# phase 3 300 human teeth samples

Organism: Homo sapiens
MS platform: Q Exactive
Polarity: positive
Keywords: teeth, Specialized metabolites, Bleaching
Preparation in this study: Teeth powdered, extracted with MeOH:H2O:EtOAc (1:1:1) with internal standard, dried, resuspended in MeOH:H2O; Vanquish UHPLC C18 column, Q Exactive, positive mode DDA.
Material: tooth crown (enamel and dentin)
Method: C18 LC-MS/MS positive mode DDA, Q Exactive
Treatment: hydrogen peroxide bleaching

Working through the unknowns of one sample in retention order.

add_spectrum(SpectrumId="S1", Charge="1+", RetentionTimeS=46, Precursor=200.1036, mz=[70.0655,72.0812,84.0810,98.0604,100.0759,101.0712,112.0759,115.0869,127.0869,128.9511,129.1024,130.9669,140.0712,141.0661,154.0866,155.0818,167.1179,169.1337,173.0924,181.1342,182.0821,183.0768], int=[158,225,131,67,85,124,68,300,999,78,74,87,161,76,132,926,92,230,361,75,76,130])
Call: Mass differences fit NH3 to 183.0768, HCN to 173.0924, CH3NO to 155.0818. Assigned ions: 173.0924 C7H13N2O3+, 155.0818 C7H11N2O2+, 127.0869 C6H11N2O+, 115.0869 C5H11N2O+. C8H14N3O3+; most likely C8H13N3O3 as [M+H]+. No structure assigned.

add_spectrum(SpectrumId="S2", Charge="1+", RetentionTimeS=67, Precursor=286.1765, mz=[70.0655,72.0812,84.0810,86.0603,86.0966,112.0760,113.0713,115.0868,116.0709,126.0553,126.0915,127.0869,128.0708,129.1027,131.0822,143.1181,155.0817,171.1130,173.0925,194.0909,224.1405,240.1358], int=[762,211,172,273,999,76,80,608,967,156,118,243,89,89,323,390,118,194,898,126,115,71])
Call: Peaks explained: 173.0925 C7H13N2O3+, 143.1181 C7H15N2O+, 116.0709 C5H10NO2+, 115.0868 C5H11N2O+, 86.0966 C5H12N+, 70.0655 C4H8N+. Ion formula probably C13H24N3O4+.
Candidates for C13H23N3O4 [M+H]+, with the chance of each: CC(C)CC(N)C(=O)NCC(=O)N1CCCC1C(=O)O (0.20); Ile-Gly-Pro, CCC(C)C(N)C(=O)NCC(=O)N1CCCC1C(=O)O (0.07); Ile-Pro-Gly, CCC(C)C(N)C(=O)N1CCCC1C(=O)NCC(=O)O (0.06); Gly-Ile-Pro, CCC(C)C(NC(=O)CN)C(=O)N1CCCC1C(=O)O (0.03); none of these (0.64)

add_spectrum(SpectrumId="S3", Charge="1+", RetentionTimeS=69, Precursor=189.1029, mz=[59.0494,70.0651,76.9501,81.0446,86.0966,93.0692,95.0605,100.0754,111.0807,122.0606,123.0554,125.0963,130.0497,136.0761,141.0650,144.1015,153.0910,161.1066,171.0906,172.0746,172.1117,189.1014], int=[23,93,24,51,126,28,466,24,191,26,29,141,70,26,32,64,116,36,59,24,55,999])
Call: Ion formula probably C11H13N2O+. This scan alone may not settle the call.

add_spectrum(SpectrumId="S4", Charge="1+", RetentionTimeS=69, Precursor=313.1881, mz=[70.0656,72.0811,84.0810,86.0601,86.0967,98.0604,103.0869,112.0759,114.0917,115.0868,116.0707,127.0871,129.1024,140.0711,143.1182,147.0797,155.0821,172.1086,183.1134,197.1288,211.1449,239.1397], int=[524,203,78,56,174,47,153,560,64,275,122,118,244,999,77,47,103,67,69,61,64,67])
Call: By mass alone: 140.0711 C7H10NO2+, 129.1024 C6H13N2O+, 115.0868 C5H11N2O+, 112.0759 C6H10NO+, 70.0656 C4H8N+. Commonly read as 70.0656 (proline immonium), though other structures fit. Formula candidates: C14H25N4O4+, score 0.11.

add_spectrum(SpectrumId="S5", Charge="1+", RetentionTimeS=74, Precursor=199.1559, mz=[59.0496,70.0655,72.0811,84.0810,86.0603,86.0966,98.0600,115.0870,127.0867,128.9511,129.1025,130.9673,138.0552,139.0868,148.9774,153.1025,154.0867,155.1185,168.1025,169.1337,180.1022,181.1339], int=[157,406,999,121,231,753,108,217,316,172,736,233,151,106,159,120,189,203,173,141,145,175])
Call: By mass alone: 129.1025 C6H13N2O+, 127.0867 C6H11N2O+, 86.0966 C5H12N+, 72.0811 C4H10N+, 70.0655 C4H8N+. Commonly read as 86.0966 (leucine or isoleucine immonium), 70.0655 (proline immonium), though other structures fit. Formula candidates: C9H19N4O+, score 0.21.

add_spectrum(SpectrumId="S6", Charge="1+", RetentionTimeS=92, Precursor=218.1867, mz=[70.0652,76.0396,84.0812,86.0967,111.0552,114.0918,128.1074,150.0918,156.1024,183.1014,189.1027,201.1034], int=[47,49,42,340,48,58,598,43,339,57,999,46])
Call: Fragments: 128.1074 C7H14NO+, 114.0918 C6H12NO+, 86.0967 C5H12N+, 76.0396 C2H6NO2+. Ion formula probably C10H24N3O2+. Some main peaks are unassigned, so the spectrum may be mixed.

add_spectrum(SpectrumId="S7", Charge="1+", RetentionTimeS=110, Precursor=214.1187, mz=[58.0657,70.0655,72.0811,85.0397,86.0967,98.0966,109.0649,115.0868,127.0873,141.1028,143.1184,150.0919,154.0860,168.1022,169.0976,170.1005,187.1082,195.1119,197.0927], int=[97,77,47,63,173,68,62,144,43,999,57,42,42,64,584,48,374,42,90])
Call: Mass differences fit HCN to 187.1082, CH3NO to 169.0976. Tentatively 2-[4-(2-methylpropyl)-2,5-dioxoimidazolidin-1-yl]acetamide, CC(C)CC1NC(=O)N(CC(N)=O)C1=O or a related isomer (C9H15N3O3, [M+H]+).
Candidates for C9H15N3O3 [M+H]+, with the chance of each: 2-[4-(2-methylpropyl)-2,5-dioxoimidazolidin-1-yl]acetamide, CC(C)CC1NC(=O)N(CC(N)=O)C1=O (0.23); none of these (0.77)

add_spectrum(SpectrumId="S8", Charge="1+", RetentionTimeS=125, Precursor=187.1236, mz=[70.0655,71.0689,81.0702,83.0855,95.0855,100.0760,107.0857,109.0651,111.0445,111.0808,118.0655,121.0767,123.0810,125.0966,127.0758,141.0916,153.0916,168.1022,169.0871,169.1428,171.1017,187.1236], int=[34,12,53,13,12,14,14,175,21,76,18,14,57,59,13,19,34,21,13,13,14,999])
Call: Ion formula probably C12H15N2+. Another ion of the same compound would help confirm this.

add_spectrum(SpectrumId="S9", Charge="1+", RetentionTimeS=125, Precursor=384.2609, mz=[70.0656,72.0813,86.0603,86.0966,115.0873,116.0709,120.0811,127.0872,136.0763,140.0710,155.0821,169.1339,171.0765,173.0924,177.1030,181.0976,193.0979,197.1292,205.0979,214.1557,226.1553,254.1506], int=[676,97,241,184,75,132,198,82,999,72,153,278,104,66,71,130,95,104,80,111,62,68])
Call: Ion formula probably C18H34N5O4+.
Candidates for C18H33N5O4 [M+H]+, with the chance of each: CC(=O)NC(CCCCN)C(=O)N1CCCC1C(=O)NC(C(N)=O)C(C)C (0.20); CCC(C)C(NC(=O)C(NC(=O)C1CCCN1C(=O)CN)C(C)C)C(N)=O (in silico) (0.03); none of these (0.77)

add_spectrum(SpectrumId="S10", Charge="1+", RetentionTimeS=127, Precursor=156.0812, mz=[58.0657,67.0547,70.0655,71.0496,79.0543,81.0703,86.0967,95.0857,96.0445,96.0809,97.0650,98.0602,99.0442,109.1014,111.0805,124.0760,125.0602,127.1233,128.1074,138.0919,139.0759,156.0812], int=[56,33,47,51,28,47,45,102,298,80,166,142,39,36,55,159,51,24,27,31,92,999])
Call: Unknown.

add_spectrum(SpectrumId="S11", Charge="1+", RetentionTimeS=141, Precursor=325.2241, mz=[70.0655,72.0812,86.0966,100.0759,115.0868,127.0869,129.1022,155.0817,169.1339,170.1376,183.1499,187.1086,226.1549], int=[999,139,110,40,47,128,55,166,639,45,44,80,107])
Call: Main product ions: 169.1339 C9H17N2O+, 155.0817 C7H11N2O2+, 127.0869 C6H11N2O+, 86.0966 C5H12N+, 72.0812 C4H10N+, 70.0655 C4H8N+. C16H29N4O3+; most likely C16H28N4O3 as [M+H]+. No structure assigned.

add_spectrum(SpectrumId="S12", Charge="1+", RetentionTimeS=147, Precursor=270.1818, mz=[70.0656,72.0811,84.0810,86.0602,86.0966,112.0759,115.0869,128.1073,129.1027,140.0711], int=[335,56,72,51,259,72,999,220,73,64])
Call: Main product ions: 115.0869 C5H11N2O+, 70.0656 C4H8N+. C13H24N3O3+; most likely C13H23N3O3 as [M+H]+. No structure assigned. Class: Carboxylic acids and derivatives.

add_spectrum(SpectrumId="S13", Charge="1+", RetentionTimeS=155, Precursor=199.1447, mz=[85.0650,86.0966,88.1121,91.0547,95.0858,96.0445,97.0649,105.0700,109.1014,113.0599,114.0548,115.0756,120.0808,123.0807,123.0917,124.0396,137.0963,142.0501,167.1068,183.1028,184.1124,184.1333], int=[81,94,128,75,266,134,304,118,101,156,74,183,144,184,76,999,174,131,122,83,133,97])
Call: Composition C10H19N2O2+; not identified further. Class: Carboxylic acids and derivatives. This scan alone may not settle the call.

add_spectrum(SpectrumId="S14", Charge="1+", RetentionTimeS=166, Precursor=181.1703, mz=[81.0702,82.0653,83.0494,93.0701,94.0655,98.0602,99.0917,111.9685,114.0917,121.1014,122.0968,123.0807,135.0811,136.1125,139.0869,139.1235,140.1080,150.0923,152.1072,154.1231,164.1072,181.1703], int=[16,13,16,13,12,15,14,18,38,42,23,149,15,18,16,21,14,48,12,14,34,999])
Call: Mass differences fit C3H6 to 139.1235, C2H7N to 136.1125, C3H9N to 122.0968. By mass alone: 139.1235 C8H15N2+, 136.1125 C9H14N+, 122.0968 C8H12N+, 121.1014 C9H13+, 81.0702 C6H9+.

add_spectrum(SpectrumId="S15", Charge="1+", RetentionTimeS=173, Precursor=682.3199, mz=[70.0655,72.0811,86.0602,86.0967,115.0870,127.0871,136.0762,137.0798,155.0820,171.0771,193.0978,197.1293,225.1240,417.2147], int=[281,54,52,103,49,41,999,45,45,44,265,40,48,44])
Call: Main product ions: 193.0978 C10H13N2O2+, 136.0762 C8H10NO+, 86.0967 C5H12N+, 70.0655 C4H8N+. Ion formula probably C33H44N7O9+.
